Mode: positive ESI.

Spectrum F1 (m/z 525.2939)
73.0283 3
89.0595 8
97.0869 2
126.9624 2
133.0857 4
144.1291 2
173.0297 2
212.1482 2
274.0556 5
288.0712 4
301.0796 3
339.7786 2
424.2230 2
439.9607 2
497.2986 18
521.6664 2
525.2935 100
Neutral losses: CO to 497.2986. Low-mass fragments fit 89.0595 C4H9O2+, 73.0283 C3H5O2+. Often a marker: 89.0595 (polyethylene glycol unit); isomers are possible. Tentative formulas, best first: C28H42N2NaO6+, score 0.24. The spectrum may be mixed. RT = 5.6 min Energy setting: 35.

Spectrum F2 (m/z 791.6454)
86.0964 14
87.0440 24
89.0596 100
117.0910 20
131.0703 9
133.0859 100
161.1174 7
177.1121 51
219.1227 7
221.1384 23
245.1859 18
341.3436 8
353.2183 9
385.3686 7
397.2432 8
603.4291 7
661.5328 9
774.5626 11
Low-mass fragments fit 161.1174 C8H17O3+, 131.0703 C6H11O3+, 117.0910 C6H13O2+, 89.0596 C4H9O2+, 87.0440 C4H7O2+, 86.0964 C5H12N+. Often a marker: 89.0596 (polyethylene glycol unit); isomers are possible. The spectrum may be mixed. RT = 5.6 min Energy setting: 35.

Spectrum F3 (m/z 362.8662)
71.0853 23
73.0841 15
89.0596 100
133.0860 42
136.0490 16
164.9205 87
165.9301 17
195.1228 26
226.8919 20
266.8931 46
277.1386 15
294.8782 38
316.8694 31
Likely inorganic or metal-containing ion. RT = 5.6 min Energy setting: 35.

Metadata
Organism or sample type: Homo sapiens
Mass spectrometer: Obitrap ID-X Tribrid
Clinical group: deceased body donor
Material: tibial bone
Method: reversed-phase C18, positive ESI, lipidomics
Time: 834 days post-mortem
Decomposition stage: Skeletonised
Dataset: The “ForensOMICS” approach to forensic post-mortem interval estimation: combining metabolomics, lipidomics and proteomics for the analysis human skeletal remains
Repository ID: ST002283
